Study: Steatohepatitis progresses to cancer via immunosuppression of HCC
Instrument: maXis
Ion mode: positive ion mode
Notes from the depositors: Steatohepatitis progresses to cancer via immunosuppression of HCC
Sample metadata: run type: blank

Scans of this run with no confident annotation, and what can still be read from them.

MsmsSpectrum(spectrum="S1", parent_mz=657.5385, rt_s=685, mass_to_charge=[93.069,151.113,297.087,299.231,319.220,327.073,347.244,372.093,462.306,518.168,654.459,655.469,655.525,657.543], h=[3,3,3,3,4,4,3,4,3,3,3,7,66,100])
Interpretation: Best ion formula, uncertain: C40H74NaO5+. A better scan would help confirm this.

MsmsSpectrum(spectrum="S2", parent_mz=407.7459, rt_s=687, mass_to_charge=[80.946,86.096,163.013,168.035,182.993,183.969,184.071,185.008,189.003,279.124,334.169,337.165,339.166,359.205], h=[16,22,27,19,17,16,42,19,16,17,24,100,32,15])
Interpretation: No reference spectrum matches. Formula: undetermined. By mass alone: 86.096 C5H12N+.

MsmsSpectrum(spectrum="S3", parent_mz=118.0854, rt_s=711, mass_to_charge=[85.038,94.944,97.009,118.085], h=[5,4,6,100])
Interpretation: Best ion formula, uncertain: C5H12NO2+.
